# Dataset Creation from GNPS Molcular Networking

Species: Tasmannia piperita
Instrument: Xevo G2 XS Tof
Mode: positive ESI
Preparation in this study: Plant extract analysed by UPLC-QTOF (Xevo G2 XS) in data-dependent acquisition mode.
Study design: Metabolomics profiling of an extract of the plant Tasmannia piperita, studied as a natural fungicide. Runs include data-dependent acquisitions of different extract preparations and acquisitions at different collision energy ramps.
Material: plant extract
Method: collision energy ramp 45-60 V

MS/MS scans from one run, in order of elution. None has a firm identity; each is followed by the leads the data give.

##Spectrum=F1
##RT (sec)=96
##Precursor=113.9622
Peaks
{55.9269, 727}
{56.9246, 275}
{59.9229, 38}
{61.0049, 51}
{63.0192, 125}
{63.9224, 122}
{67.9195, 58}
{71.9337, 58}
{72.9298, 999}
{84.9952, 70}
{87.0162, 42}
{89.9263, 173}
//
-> Likely inorganic or metal-containing ion. This scan alone may not settle the call.

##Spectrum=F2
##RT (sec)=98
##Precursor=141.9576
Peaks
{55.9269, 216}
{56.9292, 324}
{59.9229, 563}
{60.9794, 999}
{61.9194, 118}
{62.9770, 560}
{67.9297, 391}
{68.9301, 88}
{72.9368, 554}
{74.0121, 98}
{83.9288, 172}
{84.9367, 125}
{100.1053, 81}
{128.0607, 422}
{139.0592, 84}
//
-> Likely inorganic or metal-containing ion. This scan alone may not settle the call.

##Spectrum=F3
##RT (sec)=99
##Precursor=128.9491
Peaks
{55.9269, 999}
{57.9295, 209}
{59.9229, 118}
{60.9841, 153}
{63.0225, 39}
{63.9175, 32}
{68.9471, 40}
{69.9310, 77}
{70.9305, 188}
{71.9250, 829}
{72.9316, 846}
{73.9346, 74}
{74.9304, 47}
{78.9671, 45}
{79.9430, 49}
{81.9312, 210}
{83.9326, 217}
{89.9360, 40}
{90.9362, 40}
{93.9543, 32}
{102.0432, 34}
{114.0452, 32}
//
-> Likely inorganic or metal-containing ion.

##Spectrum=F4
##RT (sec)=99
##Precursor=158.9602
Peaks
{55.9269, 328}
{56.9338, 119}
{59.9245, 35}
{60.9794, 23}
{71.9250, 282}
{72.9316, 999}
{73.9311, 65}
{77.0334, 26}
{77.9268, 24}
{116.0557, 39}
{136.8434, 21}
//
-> Likely inorganic or metal-containing ion.

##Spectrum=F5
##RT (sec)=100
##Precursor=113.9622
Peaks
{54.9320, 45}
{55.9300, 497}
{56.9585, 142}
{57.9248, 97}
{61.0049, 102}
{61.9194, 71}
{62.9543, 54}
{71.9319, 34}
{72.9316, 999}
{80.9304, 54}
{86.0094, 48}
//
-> Likely inorganic or metal-containing ion. This scan alone may not settle the call.

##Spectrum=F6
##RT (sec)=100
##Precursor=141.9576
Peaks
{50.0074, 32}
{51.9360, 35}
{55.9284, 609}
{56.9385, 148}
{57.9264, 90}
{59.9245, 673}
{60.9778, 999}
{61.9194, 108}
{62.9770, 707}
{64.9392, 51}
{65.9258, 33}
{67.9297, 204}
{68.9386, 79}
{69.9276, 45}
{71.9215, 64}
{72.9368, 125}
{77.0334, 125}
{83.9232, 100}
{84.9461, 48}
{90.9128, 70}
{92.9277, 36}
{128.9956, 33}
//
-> Likely inorganic or metal-containing ion.

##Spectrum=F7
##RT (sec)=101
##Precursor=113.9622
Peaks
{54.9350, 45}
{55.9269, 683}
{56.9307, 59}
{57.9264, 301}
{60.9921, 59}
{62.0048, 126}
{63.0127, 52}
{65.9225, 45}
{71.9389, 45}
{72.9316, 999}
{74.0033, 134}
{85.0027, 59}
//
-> Likely inorganic or metal-containing ion. This scan alone may not settle the call.

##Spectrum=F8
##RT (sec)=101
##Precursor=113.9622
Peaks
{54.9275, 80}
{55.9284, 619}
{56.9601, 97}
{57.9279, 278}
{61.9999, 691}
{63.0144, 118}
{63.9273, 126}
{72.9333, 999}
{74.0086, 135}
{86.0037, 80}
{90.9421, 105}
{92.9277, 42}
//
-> Likely inorganic or metal-containing ion. This scan alone may not settle the call.
